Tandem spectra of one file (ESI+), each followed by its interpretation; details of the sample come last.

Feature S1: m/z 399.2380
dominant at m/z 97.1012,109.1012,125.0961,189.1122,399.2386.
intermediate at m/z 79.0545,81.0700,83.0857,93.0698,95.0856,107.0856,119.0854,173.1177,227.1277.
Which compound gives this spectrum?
Ion C21H35O7+, likely [M+H]+ of C21H34O7; structure open. It comes off at 4.7 min.
Fragment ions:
  m/z 79.0545 C6H7+
  m/z 81.0700 C6H9+
  m/z 83.0857 C6H11+
  m/z 93.0698 C7H9+
  m/z 95.0856 C7H11+
  m/z 97.1012 C7H13+
  m/z 107.0856 C8H11+
  m/z 109.1012 C8H13+
  m/z 119.0854 C9H11+
  m/z 125.0961 C8H13O+
  m/z 173.1177 C9H17O3+
  m/z 189.1122 C9H17O4+
  m/z 227.1277 C12H19O4+
  m/z 399.2386 precursor

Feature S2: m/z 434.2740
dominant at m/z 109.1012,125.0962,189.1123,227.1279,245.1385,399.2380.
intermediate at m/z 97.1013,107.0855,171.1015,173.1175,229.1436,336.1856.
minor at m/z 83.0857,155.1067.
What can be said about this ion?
Ion C21H40NO8+, likely [M+NH4]+ of C21H36O8; structure open. It comes off at 4.7 min.
Fragment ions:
  m/z 83.0857 C6H11+
  m/z 97.1013 C7H13+
  m/z 107.0855 C8H11+
  m/z 109.1012 C8H13+
  m/z 125.0962 C8H13O+
  m/z 155.1067 C9H15O2+
  m/z 171.1015 C9H15O3+
  m/z 173.1175 C9H17O3+
  m/z 189.1123 C9H17O4+
  m/z 227.1279 C12H19O4+
  m/z 229.1436 C12H21O4+
  m/z 245.1385 C12H21O5+
  m/z 399.2380 C21H35O7+ loss of H2O + NH3

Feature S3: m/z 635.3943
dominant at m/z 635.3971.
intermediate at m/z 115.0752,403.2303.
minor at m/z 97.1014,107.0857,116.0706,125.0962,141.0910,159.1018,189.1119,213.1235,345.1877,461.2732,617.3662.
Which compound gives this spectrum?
Fragments with one fitting formula: 159.1018 C8H15O3+, 141.0910 C8H13O2+, 125.0962 C8H13O+, 116.0706 C5H10NO2+, 115.0752 C6H11O2+, 107.0857 C8H11+, 97.1014 C7H13+. No confident formula. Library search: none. It comes off at 4.7 min.

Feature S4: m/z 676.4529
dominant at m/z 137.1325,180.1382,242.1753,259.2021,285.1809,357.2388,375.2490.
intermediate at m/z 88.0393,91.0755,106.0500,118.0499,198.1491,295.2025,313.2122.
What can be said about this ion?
Fragments with one fitting formula: 137.1325 C10H17+, 118.0499 C4H8NO3+, 106.0500 C3H8NO3+, 91.0755 C4H11O2+, 88.0393 C3H6NO2+. Candidate ion formulas, none certain: C37H62N3O8+, score 0.39. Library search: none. It comes off at 4.7 min.

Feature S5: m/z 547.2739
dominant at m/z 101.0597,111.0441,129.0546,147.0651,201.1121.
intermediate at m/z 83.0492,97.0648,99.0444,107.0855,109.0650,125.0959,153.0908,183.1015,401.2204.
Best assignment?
Ion C26H43O12+, likely [M+H]+ of C26H42O12; structure open. It comes off at 4.7 min.
Ranked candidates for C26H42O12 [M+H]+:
  O=C(O)CCCCC(=O)OCCCCOC(=O)CCCCC(=O)OCCCCOC(=O)CCCCC(=O)O (in silico) (0.16)
  something else (0.84)
Fragment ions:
  m/z 83.0492 C5H7O+
  m/z 97.0648 C6H9O+
  m/z 99.0444 C5H7O2+
  m/z 101.0597 C5H9O2+
  m/z 107.0855 C8H11+
  m/z 109.0650 C7H9O+
  m/z 111.0441 C6H7O2+
  m/z 125.0959 C8H13O+
  m/z 129.0546 C6H9O3+
  m/z 147.0651 C6H11O4+
  m/z 153.0908 C9H13O2+
  m/z 183.1015 C10H15O3+
  m/z 201.1121 C10H17O4+

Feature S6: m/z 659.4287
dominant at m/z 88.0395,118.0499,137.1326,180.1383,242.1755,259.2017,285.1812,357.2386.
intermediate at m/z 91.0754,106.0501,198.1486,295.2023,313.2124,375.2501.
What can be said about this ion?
Fragments with one fitting formula: 137.1326 C10H17+, 118.0499 C4H8NO3+, 106.0501 C3H8NO3+, 91.0754 C4H11O2+, 88.0395 C3H6NO2+. Candidate ion formulas, none certain: C37H59N2O8+, score 0.14. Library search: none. It comes off at 4.7 min.

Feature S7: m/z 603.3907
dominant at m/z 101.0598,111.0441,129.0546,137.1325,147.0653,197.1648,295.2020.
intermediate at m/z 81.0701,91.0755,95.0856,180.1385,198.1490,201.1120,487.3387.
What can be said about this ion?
Fragments with one fitting formula: 147.0653 C6H11O4+, 137.1325 C10H17+, 129.0546 C6H9O3+, 111.0441 C6H7O2+, 101.0598 C5H9O2+, 95.0856 C7H11+, 91.0755 C4H11O2+, 81.0701 C6H9+. Candidate ion formulas, none certain: C36H51N4O4+, score 0.11. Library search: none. It comes off at 4.7 min.

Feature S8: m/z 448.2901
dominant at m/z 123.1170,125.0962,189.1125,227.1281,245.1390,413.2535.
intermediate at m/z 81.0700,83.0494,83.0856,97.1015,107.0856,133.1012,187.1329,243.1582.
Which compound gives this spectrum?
Tentative composition C22H42NO8+. It comes off at 4.7 min.
Fragment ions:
  m/z 81.0700 C6H9+
  m/z 83.0494 C5H7O+
  m/z 83.0856 C6H11+
  m/z 97.1015 C7H13+
  m/z 107.0856 C8H11+
  m/z 123.1170 C9H15+
  m/z 125.0962 C8H13O+
  m/z 133.1012 C10H13+
  m/z 187.1329 C10H19O3+
  m/z 189.1125 C9H17O4+
  m/z 227.1281 C12H19O4+
  m/z 243.1582 C13H23O4+
  m/z 245.1390 C12H21O5+
  m/z 413.2535 C22H37O7+ loss of H2O + NH3

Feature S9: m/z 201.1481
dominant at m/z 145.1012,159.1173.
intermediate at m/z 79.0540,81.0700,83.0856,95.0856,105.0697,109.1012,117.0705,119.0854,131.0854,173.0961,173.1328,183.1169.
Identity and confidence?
Tentative composition C11H21O3+. This scan alone may not settle the call. It comes off at 4.8 min.

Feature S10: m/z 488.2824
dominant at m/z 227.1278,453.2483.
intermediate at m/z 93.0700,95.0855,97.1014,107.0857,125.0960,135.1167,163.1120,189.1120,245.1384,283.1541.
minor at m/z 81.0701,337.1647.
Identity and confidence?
Fragments with one fitting formula: 163.1120 C11H15O+, 135.1167 C10H15+, 125.0960 C8H13O+, 107.0857 C8H11+, 97.1014 C7H13+, 95.0855 C7H11+, 93.0700 C7H9+, 81.0701 C6H9+. No confident formula. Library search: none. It comes off at 4.8 min.

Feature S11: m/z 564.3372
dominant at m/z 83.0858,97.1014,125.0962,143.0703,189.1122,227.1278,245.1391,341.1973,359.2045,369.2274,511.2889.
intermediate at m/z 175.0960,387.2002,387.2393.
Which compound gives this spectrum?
Tentative composition C27H50NO11+. It comes off at 4.8 min.
Fragment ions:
  m/z 83.0858 C6H11+
  m/z 97.1014 C7H13+
  m/z 125.0962 C8H13O+
  m/z 143.0703 C7H11O3+
  m/z 175.0960 C8H15O4+
  m/z 189.1122 C9H17O4+
  m/z 227.1278 C12H19O4+
  m/z 245.1391 C12H21O5+
  m/z 341.1973 C18H29O6+
  m/z 369.2274 C20H33O6+
  m/z 387.2002 C19H31O8+
  m/z 387.2393 C20H35O7+
  m/z 511.2889 C27H43O9+ loss of 2 H2O + NH3

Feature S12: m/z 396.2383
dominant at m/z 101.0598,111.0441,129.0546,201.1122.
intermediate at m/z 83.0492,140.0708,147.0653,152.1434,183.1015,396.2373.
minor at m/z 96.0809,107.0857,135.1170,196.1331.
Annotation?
Tentative composition C21H34NO6+. This ion alone may not settle the call. It comes off at 4.8 min.
Fragment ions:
  m/z 83.0492 C5H7O+
  m/z 96.0809 C6H10N+
  m/z 101.0598 C5H9O2+
  m/z 107.0857 C8H11+
  m/z 111.0441 C6H7O2+
  m/z 129.0546 C6H9O3+
  m/z 135.1170 C10H15+
  m/z 140.0708 C7H10NO2+
  m/z 147.0653 C6H11O4+
  m/z 152.1434 C10H18N+
  m/z 183.1015 C10H15O3+
  m/z 196.1331 C11H18NO2+
  m/z 201.1122 C10H17O4+
  m/z 396.2373 precursor

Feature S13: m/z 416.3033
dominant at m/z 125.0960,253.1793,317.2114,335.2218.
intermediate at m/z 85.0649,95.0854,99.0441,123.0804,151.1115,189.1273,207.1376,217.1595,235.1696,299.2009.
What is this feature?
Fragments with one fitting formula: 151.1115 C10H15O+, 125.0960 C8H13O+, 123.0804 C8H11O+, 99.0441 C5H7O2+, 95.0854 C7H11+, 85.0649 C5H9O+. No confident formula. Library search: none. It comes off at 4.8 min.

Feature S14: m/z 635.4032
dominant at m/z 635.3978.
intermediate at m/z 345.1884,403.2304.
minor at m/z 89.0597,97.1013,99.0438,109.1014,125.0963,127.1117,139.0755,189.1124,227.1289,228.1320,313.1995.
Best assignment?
Fragments with one fitting formula: 127.1117 C8H15O+, 125.0963 C8H13O+, 109.1014 C8H13+, 99.0438 C5H7O2+, 97.1013 C7H13+, 89.0597 C4H9O2+. No confident formula. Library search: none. It comes off at 4.8 min.

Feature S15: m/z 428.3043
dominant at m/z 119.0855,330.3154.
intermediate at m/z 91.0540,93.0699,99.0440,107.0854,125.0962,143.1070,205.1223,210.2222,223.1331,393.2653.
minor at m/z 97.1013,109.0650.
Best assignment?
Fragments with one fitting formula: 143.1070 C8H15O2+, 125.0962 C8H13O+, 119.0855 C9H11+, 109.0650 C7H9O+, 107.0854 C8H11+, 99.0440 C5H7O2+, 97.1013 C7H13+, 93.0699 C7H9+, 91.0540 C7H7+. No confident formula. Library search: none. It comes off at 4.8 min.

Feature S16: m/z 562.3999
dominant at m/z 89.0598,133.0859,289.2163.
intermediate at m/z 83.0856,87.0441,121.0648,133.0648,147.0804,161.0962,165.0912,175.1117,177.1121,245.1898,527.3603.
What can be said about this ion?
Fragments with one fitting formula: 133.0859 C6H13O3+, 121.0648 C8H9O+, 89.0598 C4H9O2+, 87.0441 C4H7O2+, 83.0856 C6H11+. No confident formula. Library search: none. It comes off at 4.8 min.

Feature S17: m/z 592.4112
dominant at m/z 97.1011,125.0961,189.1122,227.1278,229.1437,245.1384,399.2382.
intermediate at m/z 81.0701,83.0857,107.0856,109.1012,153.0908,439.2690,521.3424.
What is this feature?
Fragments with one fitting formula: 125.0961 C8H13O+, 109.1012 C8H13+, 107.0856 C8H11+, 97.1011 C7H13+, 83.0857 C6H11+, 81.0701 C6H9+. No confident formula. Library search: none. It comes off at 4.8 min.

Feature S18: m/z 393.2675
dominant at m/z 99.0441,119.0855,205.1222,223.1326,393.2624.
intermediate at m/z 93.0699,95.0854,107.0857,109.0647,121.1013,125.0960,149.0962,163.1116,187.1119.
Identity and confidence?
Fragments with one fitting formula: 163.1116 C11H15O+, 149.0962 C10H13O+, 125.0960 C8H13O+, 121.1013 C9H13+, 119.0855 C9H11+, 109.0647 C7H9O+, 107.0857 C8H11+, 99.0441 C5H7O2+, 95.0854 C7H11+, 93.0699 C7H9+. Candidate ion formulas, none certain: C20H41O5S+, score 0.22. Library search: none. It comes off at 4.8 min.

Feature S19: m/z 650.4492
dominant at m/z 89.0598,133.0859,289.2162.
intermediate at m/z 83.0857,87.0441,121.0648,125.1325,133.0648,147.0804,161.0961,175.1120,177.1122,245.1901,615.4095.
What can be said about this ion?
Fragments with one fitting formula: 133.0859 C6H13O3+, 125.1325 C9H17+, 121.0648 C8H9O+, 89.0598 C4H9O2+, 87.0441 C4H7O2+, 83.0857 C6H11+. Candidate ion formulas, none certain: C33H64NO11+, score 0.29. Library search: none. It comes off at 4.8 min.

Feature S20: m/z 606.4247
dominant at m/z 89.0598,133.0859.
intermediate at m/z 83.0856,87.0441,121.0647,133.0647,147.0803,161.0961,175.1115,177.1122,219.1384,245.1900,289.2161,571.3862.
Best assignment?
Mass differences fit H2O + NH3 to 571.3862. Fragments with one fitting formula: 133.0859 C6H13O3+, 121.0647 C8H9O+, 89.0598 C4H9O2+, 87.0441 C4H7O2+, 83.0856 C6H11+. No confident formula. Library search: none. It comes off at 4.8 min.

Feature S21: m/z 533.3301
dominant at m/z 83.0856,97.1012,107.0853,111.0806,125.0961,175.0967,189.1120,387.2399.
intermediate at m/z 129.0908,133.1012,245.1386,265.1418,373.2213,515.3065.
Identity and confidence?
Tentative composition C27H49O10+. It comes off at 4.8 min.
Fragment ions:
  m/z 83.0856 C6H11+
  m/z 97.1012 C7H13+
  m/z 107.0853 C8H11+
  m/z 111.0806 C7H11O+
  m/z 125.0961 C8H13O+
  m/z 129.0908 C7H13O2+
  m/z 133.1012 C10H13+
  m/z 175.0967 C8H15O4+
  m/z 189.1120 C9H17O4+
  m/z 245.1386 C12H21O5+
  m/z 373.2213 C19H33O7+

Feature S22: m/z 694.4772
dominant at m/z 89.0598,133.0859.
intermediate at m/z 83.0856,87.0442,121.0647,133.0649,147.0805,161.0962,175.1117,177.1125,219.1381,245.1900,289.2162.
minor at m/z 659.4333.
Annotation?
Fragments with one fitting formula: 133.0859 C6H13O3+, 121.0647 C8H9O+, 89.0598 C4H9O2+, 87.0442 C4H7O2+, 83.0856 C6H11+. No confident formula. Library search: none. It comes off at 4.8 min.

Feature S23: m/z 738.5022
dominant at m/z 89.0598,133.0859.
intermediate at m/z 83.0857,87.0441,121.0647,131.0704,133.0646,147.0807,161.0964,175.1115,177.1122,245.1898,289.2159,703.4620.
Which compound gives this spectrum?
Fragments with one fitting formula: 133.0859 C6H13O3+, 131.0704 C6H11O3+, 121.0647 C8H9O+, 89.0598 C4H9O2+, 87.0441 C4H7O2+, 83.0857 C6H11+. Candidate ion formulas, none certain: C37H72NO13+, score 0.17. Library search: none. It comes off at 4.9 min.

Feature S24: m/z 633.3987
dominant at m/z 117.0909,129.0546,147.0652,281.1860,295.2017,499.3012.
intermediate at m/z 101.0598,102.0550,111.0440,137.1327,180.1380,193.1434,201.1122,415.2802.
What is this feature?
Fragments with one fitting formula: 137.1327 C10H17+, 129.0546 C6H9O3+, 117.0909 C6H13O2+, 111.0440 C6H7O2+, 102.0550 C4H8NO2+, 101.0598 C5H9O2+. No confident formula. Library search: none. It comes off at 4.9 min.

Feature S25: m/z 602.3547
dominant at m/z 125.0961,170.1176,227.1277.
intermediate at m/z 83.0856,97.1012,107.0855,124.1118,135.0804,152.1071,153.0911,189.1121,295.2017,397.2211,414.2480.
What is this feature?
Tentative composition C30H52NO11+. It comes off at 4.9 min.
Fragment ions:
  m/z 83.0856 C6H11+
  m/z 97.1012 C7H13+
  m/z 107.0855 C8H11+
  m/z 124.1118 C8H14N+
  m/z 125.0961 C8H13O+
  m/z 135.0804 C9H11O+
  m/z 152.1071 C9H14NO+
  m/z 153.0911 C9H13O2+
  m/z 170.1176 C9H16NO2+
  m/z 189.1121 C9H17O4+
  m/z 227.1277 C12H19O4+
  m/z 397.2211 C21H33O7+
  m/z 414.2480 C21H36NO7+

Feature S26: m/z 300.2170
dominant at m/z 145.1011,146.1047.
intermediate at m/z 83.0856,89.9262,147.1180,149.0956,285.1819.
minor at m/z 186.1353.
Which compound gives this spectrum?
Fragments with one fitting formula: 83.0856 C6H11+. No confident formula. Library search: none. It comes off at 4.9 min.

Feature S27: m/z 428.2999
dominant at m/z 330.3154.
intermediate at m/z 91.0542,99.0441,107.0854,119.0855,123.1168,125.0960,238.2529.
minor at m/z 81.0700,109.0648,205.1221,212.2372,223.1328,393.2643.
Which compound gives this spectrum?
Tentative composition C23H42NO6+. This scan alone may not settle the call. It comes off at 4.9 min.

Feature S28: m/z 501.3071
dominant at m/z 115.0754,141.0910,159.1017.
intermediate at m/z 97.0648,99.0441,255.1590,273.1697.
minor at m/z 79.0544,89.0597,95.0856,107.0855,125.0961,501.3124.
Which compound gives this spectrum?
Fragments with one fitting formula: 159.1017 C8H15O3+, 141.0910 C8H13O2+, 115.0754 C6H11O2+, 99.0441 C5H7O2+, 97.0648 C6H9O+, 79.0544 C6H7+. Candidate ion formulas, none certain: C26H45O9+, score 0.45. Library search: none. It comes off at 4.9 min.

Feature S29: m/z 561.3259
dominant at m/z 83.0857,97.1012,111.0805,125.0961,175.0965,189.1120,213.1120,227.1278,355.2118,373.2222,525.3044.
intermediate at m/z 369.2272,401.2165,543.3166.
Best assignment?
Tentative composition C28H49O11+. It comes off at 4.9 min.
Fragment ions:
  m/z 83.0857 C6H11+
  m/z 97.1012 C7H13+
  m/z 111.0805 C7H11O+
  m/z 125.0961 C8H13O+
  m/z 175.0965 C8H15O4+
  m/z 189.1120 C9H17O4+
  m/z 213.1120 C11H17O4+
  m/z 227.1278 C12H19O4+
  m/z 355.2118 C19H31O6+
  m/z 369.2272 C20H33O6+
  m/z 373.2222 C19H33O7+
  m/z 401.2165 C20H33O8+
  m/z 525.3044 C28H45O9+ loss of 2 H2O
  m/z 543.3166 C28H47O10+ loss of H2O

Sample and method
Organism listed for the study: Homo sapiens
Acquired on: Q Exactive
Study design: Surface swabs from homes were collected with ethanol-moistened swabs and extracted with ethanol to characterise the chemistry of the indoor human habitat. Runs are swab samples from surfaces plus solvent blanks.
Material: surface swab
Extract: ethanol
Setting: house
Study: Homechem LCMS data
